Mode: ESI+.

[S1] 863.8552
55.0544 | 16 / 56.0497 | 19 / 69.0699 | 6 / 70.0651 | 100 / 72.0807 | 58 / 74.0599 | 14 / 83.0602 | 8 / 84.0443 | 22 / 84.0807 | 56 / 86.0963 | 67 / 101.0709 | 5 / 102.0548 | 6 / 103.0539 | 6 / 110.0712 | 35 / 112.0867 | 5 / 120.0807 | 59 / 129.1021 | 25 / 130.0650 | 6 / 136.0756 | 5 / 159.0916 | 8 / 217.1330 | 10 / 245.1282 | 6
Low-mass fragments fit 159.0916 C10H11N2+, 136.0756 C8H10NO+, 130.0650 C9H8N+, 112.0867 C5H10N3+, 110.0712 C5H8N3+, 103.0539 C8H7+, 102.0548 C4H8NO2+, 101.0709 C4H9N2O+, 86.0963 C5H12N+, 84.0807 C5H10N+, 84.0443 C4H6NO+, 83.0602 C4H7N2+, 74.0599 C3H8NO+, 72.0807 C4H10N+, 70.0651 C4H8N+, 69.0699 C5H9+, 56.0497 C3H6N+, 55.0544 C4H7+. RT = 5.1 min

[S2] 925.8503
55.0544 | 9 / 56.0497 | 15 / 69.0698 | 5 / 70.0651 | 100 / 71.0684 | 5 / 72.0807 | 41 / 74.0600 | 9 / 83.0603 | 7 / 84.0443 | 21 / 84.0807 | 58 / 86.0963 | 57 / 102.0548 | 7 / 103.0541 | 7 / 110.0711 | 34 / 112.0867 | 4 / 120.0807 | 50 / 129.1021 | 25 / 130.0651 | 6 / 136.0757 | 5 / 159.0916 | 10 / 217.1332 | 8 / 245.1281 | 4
Low-mass fragments fit 159.0916 C10H11N2+, 130.0651 C9H8N+, 110.0711 C5H8N3+, 103.0541 C8H7+, 102.0548 C4H8NO2+, 86.0963 C5H12N+, 84.0807 C5H10N+, 84.0443 C4H6NO+, 83.0603 C4H7N2+, 74.0600 C3H8NO+, 72.0807 C4H10N+, 70.0651 C4H8N+, 56.0497 C3H6N+, 55.0544 C4H7+. RT = 5.1 min

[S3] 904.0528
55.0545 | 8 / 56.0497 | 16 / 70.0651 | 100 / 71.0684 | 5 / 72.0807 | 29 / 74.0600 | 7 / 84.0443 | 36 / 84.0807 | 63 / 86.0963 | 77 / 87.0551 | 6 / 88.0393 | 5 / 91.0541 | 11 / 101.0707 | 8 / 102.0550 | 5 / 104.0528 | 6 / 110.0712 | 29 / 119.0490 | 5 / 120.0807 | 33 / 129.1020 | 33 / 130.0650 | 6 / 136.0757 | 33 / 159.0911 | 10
Low-mass fragments fit 159.0911 C10H11N2+, 136.0757 C8H10NO+, 130.0650 C9H8N+, 110.0712 C5H8N3+, 101.0707 C4H9N2O+, 91.0541 C7H7+, 87.0551 C3H7N2O+, 86.0963 C5H12N+, 84.0807 C5H10N+, 84.0443 C4H6NO+, 74.0600 C3H8NO+, 72.0807 C4H10N+, 70.0651 C4H8N+, 56.0497 C3H6N+, 55.0545 C4H7+. RT = 5.1 min

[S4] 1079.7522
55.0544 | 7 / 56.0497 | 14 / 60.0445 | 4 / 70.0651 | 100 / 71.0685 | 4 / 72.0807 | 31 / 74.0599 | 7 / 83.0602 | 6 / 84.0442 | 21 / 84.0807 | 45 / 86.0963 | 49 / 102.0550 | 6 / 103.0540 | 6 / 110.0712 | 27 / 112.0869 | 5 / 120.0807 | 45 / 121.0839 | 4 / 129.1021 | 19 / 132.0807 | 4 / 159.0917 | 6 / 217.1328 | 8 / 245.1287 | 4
Low-mass fragments fit 159.0917 C10H11N2+, 112.0869 C5H10N3+, 110.0712 C5H8N3+, 103.0540 C8H7+, 102.0550 C4H8NO2+, 86.0963 C5H12N+, 84.0807 C5H10N+, 84.0442 C4H6NO+, 83.0602 C4H7N2+, 74.0599 C3H8NO+, 72.0807 C4H10N+, 70.0651 C4H8N+, 56.0497 C3H6N+, 55.0544 C4H7+. RT = 5.1 min

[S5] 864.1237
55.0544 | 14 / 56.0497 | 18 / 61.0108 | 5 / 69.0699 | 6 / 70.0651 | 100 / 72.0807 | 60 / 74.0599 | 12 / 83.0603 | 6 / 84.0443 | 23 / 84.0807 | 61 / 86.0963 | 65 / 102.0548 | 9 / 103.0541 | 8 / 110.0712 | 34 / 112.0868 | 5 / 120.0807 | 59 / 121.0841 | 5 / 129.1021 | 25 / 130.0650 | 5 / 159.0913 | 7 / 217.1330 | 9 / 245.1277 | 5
Low-mass fragments fit 159.0913 C10H11N2+, 110.0712 C5H8N3+, 103.0541 C8H7+, 102.0548 C4H8NO2+, 86.0963 C5H12N+, 84.0807 C5H10N+, 84.0443 C4H6NO+, 83.0603 C4H7N2+, 74.0599 C3H8NO+, 72.0807 C4H10N+, 70.0651 C4H8N+, 69.0699 C5H9+, 56.0497 C3H6N+, 55.0544 C4H7+. RT = 5.1 min

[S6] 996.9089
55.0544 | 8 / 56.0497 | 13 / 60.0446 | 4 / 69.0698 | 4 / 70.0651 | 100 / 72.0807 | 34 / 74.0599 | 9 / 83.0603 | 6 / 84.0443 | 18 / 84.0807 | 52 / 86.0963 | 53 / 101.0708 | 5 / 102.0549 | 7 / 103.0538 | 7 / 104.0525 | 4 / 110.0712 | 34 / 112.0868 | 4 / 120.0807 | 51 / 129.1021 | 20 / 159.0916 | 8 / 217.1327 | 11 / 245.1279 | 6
Low-mass fragments fit 159.0916 C10H11N2+, 110.0712 C5H8N3+, 103.0538 C8H7+, 102.0549 C4H8NO2+, 101.0708 C4H9N2O+, 86.0963 C5H12N+, 84.0807 C5H10N+, 84.0443 C4H6NO+, 83.0603 C4H7N2+, 74.0599 C3H8NO+, 72.0807 C4H10N+, 70.0651 C4H8N+, 56.0497 C3H6N+, 55.0544 C4H7+. RT = 5.1 min

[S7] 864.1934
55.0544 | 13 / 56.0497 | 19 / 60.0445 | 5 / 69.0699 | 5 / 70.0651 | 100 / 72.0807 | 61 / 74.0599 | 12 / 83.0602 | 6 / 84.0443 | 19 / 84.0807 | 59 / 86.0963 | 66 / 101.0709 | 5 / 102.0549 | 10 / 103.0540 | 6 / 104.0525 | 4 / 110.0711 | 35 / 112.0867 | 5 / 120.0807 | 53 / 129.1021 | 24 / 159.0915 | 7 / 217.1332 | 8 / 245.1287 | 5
Low-mass fragments fit 159.0915 C10H11N2+, 112.0867 C5H10N3+, 110.0711 C5H8N3+, 103.0540 C8H7+, 102.0549 C4H8NO2+, 86.0963 C5H12N+, 84.0807 C5H10N+, 84.0443 C4H6NO+, 83.0602 C4H7N2+, 74.0599 C3H8NO+, 72.0807 C4H10N+, 70.0651 C4H8N+, 56.0497 C3H6N+, 55.0544 C4H7+. RT = 5.1 min

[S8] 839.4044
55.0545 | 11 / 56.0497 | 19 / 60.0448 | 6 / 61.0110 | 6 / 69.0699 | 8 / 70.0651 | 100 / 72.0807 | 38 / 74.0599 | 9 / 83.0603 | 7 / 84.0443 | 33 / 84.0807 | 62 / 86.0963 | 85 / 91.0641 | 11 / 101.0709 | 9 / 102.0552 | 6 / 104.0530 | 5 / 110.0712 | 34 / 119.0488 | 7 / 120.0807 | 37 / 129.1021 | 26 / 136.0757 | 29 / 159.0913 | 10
Low-mass fragments fit 159.0913 C10H11N2+, 136.0757 C8H10NO+, 110.0712 C5H8N3+, 102.0552 C4H8NO2+, 101.0709 C4H9N2O+, 86.0963 C5H12N+, 84.0807 C5H10N+, 84.0443 C4H6NO+, 83.0603 C4H7N2+, 74.0599 C3H8NO+, 72.0807 C4H10N+, 70.0651 C4H8N+, 69.0699 C5H9+, 60.0448 C2H6NO+, 56.0497 C3H6N+, 55.0545 C4H7+. RT = 5.1 min

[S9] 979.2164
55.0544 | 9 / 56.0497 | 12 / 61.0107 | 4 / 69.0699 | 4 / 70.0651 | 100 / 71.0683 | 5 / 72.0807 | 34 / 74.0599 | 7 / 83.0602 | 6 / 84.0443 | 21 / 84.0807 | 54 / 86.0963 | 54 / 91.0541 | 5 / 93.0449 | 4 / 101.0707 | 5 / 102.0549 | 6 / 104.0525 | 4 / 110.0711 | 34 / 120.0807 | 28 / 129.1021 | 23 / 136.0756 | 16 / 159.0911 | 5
Low-mass fragments fit 159.0911 C10H11N2+, 136.0756 C8H10NO+, 110.0711 C5H8N3+, 102.0549 C4H8NO2+, 91.0541 C7H7+, 86.0963 C5H12N+, 84.0807 C5H10N+, 84.0443 C4H6NO+, 83.0602 C4H7N2+, 74.0599 C3H8NO+, 72.0807 C4H10N+, 70.0651 C4H8N+, 56.0497 C3H6N+, 55.0544 C4H7+. RT = 5.1 min

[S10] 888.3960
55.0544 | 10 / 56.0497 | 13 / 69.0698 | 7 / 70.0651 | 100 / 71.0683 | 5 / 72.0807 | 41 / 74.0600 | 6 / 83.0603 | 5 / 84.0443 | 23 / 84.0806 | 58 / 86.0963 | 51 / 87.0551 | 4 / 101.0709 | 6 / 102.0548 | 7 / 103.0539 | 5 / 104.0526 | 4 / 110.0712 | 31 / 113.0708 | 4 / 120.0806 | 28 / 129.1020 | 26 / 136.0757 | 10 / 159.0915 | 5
Low-mass fragments fit 159.0915 C10H11N2+, 136.0757 C8H10NO+, 110.0712 C5H8N3+, 102.0548 C4H8NO2+, 101.0709 C4H9N2O+, 86.0963 C5H12N+, 84.0806 C5H10N+, 84.0443 C4H6NO+, 74.0600 C3H8NO+, 72.0807 C4H10N+, 70.0651 C4H8N+, 69.0698 C5H9+, 56.0497 C3H6N+, 55.0544 C4H7+. RT = 5.1 min

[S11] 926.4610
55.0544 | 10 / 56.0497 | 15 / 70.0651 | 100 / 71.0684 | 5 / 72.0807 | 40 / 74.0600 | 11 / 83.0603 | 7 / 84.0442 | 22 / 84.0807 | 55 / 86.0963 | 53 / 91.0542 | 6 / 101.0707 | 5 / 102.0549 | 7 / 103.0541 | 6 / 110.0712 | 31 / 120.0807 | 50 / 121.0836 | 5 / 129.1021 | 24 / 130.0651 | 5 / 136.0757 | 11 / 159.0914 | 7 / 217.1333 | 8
Low-mass fragments fit 159.0914 C10H11N2+, 136.0757 C8H10NO+, 110.0712 C5H8N3+, 103.0541 C8H7+, 102.0549 C4H8NO2+, 101.0707 C4H9N2O+, 91.0542 C7H7+, 86.0963 C5H12N+, 84.0807 C5H10N+, 84.0442 C4H6NO+, 83.0603 C4H7N2+, 74.0600 C3H8NO+, 72.0807 C4H10N+, 70.0651 C4H8N+, 56.0497 C3H6N+, 55.0544 C4H7+. RT = 5.1 min

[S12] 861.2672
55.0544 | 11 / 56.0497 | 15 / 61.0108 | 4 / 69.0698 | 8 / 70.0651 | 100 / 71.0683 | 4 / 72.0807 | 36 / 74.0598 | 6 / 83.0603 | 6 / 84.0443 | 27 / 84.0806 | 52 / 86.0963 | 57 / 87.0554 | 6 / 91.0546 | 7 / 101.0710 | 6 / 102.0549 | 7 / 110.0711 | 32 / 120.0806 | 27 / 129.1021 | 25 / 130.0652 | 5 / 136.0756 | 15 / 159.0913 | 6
Low-mass fragments fit 159.0913 C10H11N2+, 136.0756 C8H10NO+, 110.0711 C5H8N3+, 102.0549 C4H8NO2+, 101.0710 C4H9N2O+, 91.0546 C7H7+, 87.0554 C3H7N2O+, 86.0963 C5H12N+, 84.0806 C5H10N+, 84.0443 C4H6NO+, 83.0603 C4H7N2+, 74.0598 C3H8NO+, 72.0807 C4H10N+, 70.0651 C4H8N+, 69.0698 C5H9+, 56.0497 C3H6N+, 55.0544 C4H7+. RT = 5.1 min

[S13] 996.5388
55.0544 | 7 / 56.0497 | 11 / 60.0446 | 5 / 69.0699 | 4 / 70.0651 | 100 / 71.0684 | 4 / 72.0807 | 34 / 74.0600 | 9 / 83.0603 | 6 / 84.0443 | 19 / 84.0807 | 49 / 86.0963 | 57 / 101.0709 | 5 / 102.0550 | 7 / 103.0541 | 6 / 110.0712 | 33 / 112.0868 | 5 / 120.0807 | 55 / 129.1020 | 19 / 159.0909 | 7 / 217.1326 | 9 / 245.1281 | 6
Low-mass fragments fit 159.0909 C10H11N2+, 110.0712 C5H8N3+, 103.0541 C8H7+, 102.0550 C4H8NO2+, 86.0963 C5H12N+, 84.0807 C5H10N+, 84.0443 C4H6NO+, 83.0603 C4H7N2+, 74.0600 C3H8NO+, 72.0807 C4H10N+, 70.0651 C4H8N+, 56.0497 C3H6N+, 55.0544 C4H7+. RT = 5.1 min

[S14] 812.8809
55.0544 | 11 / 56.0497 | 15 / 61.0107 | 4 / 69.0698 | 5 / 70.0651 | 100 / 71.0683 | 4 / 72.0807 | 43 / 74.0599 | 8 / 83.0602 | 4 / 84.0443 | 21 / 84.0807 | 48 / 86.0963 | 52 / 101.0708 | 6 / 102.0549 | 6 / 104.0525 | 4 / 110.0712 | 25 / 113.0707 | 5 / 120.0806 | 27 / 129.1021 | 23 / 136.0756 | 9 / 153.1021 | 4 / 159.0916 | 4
Low-mass fragments fit 136.0756 C8H10NO+, 110.0712 C5H8N3+, 102.0549 C4H8NO2+, 101.0708 C4H9N2O+, 86.0963 C5H12N+, 84.0807 C5H10N+, 84.0443 C4H6NO+, 74.0599 C3H8NO+, 72.0807 C4H10N+, 70.0651 C4H8N+, 56.0497 C3H6N+, 55.0544 C4H7+. RT = 5.1 min

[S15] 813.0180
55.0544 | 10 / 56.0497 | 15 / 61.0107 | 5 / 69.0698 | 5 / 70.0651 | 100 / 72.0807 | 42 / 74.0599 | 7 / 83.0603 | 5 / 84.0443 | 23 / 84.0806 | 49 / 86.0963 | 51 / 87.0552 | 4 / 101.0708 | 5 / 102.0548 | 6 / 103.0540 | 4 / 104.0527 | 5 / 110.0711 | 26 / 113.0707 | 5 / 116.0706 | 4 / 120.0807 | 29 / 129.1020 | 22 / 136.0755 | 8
Low-mass fragments fit 136.0755 C8H10NO+, 110.0711 C5H8N3+, 102.0548 C4H8NO2+, 101.0708 C4H9N2O+, 86.0963 C5H12N+, 84.0806 C5H10N+, 84.0443 C4H6NO+, 74.0599 C3H8NO+, 72.0807 C4H10N+, 70.0651 C4H8N+, 69.0698 C5H9+, 56.0497 C3H6N+, 55.0544 C4H7+. RT = 5.1 min

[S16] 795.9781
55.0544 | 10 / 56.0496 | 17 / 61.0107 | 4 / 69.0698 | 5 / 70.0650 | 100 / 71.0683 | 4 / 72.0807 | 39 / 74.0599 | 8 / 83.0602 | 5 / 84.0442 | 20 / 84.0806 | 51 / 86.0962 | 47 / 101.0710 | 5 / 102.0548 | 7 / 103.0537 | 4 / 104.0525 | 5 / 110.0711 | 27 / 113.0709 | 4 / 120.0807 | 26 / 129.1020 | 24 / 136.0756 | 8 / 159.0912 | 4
Low-mass fragments fit 136.0756 C8H10NO+, 110.0711 C5H8N3+, 102.0548 C4H8NO2+, 86.0962 C5H12N+, 84.0806 C5H10N+, 84.0442 C4H6NO+, 74.0599 C3H8NO+, 72.0807 C4H10N+, 70.0650 C4H8N+, 69.0698 C5H9+, 56.0496 C3H6N+, 55.0544 C4H7+. RT = 5.1 min

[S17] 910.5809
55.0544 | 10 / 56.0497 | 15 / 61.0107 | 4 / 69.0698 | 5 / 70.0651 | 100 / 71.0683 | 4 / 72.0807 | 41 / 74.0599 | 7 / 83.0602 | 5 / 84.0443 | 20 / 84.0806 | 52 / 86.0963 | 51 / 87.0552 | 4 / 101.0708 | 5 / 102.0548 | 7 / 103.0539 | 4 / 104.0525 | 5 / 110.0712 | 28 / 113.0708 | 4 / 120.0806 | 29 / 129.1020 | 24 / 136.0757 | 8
Low-mass fragments fit 136.0757 C8H10NO+, 110.0712 C5H8N3+, 102.0548 C4H8NO2+, 101.0708 C4H9N2O+, 86.0963 C5H12N+, 84.0806 C5H10N+, 84.0443 C4H6NO+, 83.0602 C4H7N2+, 74.0599 C3H8NO+, 72.0807 C4H10N+, 70.0651 C4H8N+, 56.0497 C3H6N+, 55.0544 C4H7+. RT = 5.1 min

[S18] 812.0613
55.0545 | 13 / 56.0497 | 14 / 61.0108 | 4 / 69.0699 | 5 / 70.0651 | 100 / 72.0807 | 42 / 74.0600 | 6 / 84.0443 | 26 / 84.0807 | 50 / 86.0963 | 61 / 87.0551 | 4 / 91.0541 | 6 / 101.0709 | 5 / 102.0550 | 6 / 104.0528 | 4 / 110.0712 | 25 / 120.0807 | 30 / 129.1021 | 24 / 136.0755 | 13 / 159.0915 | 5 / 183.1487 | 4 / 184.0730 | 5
Low-mass fragments fit 136.0755 C8H10NO+, 110.0712 C5H8N3+, 102.0550 C4H8NO2+, 101.0709 C4H9N2O+, 91.0541 C7H7+, 86.0963 C5H12N+, 84.0807 C5H10N+, 84.0443 C4H6NO+, 74.0600 C3H8NO+, 72.0807 C4H10N+, 70.0651 C4H8N+, 56.0497 C3H6N+, 55.0545 C4H7+. RT = 5.1 min

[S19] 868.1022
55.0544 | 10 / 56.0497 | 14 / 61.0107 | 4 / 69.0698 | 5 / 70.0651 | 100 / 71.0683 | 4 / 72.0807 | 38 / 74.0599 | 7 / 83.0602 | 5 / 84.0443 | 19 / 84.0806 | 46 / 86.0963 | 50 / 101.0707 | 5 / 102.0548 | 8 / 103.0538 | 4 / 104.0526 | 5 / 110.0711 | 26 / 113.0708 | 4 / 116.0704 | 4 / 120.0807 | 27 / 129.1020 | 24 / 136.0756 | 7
Low-mass fragments fit 136.0756 C8H10NO+, 110.0711 C5H8N3+, 102.0548 C4H8NO2+, 101.0707 C4H9N2O+, 86.0963 C5H12N+, 84.0806 C5H10N+, 84.0443 C4H6NO+, 74.0599 C3H8NO+, 72.0807 C4H10N+, 70.0651 C4H8N+, 69.0698 C5H9+, 56.0497 C3H6N+, 55.0544 C4H7+. RT = 5.1 min

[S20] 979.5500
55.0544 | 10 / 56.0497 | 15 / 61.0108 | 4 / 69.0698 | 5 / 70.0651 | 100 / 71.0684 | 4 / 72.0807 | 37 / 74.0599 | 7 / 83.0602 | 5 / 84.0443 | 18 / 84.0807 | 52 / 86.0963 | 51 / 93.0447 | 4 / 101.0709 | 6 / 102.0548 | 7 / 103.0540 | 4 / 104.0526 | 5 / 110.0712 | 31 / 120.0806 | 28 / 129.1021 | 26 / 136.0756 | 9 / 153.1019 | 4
Low-mass fragments fit 136.0756 C8H10NO+, 110.0712 C5H8N3+, 102.0548 C4H8NO2+, 101.0709 C4H9N2O+, 86.0963 C5H12N+, 84.0807 C5H10N+, 84.0443 C4H6NO+, 83.0602 C4H7N2+, 74.0599 C3H8NO+, 72.0807 C4H10N+, 70.0651 C4H8N+, 69.0698 C5H9+, 56.0497 C3H6N+, 55.0544 C4H7+. RT = 5.1 min

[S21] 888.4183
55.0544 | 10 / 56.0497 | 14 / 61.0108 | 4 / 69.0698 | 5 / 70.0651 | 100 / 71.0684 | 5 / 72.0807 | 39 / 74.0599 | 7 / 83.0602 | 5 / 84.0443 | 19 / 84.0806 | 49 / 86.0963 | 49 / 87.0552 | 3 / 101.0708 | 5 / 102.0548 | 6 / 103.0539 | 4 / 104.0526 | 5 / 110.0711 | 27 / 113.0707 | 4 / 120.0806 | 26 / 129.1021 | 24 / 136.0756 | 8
Low-mass fragments fit 136.0756 C8H10NO+, 110.0711 C5H8N3+, 102.0548 C4H8NO2+, 101.0708 C4H9N2O+, 86.0963 C5H12N+, 84.0806 C5H10N+, 84.0443 C4H6NO+, 74.0599 C3H8NO+, 72.0807 C4H10N+, 70.0651 C4H8N+, 56.0497 C3H6N+, 55.0544 C4H7+. RT = 5.1 min

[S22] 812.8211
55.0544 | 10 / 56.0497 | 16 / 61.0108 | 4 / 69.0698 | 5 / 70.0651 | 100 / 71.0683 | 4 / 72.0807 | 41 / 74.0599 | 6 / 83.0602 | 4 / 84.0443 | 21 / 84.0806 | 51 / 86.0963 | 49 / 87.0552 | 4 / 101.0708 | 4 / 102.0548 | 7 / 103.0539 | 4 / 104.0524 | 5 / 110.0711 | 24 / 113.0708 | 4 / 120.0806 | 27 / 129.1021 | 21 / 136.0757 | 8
Low-mass fragments fit 136.0757 C8H10NO+, 110.0711 C5H8N3+, 102.0548 C4H8NO2+, 86.0963 C5H12N+, 84.0806 C5H10N+, 84.0443 C4H6NO+, 74.0599 C3H8NO+, 72.0807 C4H10N+, 70.0651 C4H8N+, 69.0698 C5H9+, 56.0497 C3H6N+, 55.0544 C4H7+. RT = 5.2 min

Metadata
Sample origin: Mus musculus
Instrument: Q Exactive
Sample metadata: material: liver; genotype: Baat knockout; extract: 70% methanol
Title: BAAT knockout mouse metabolome
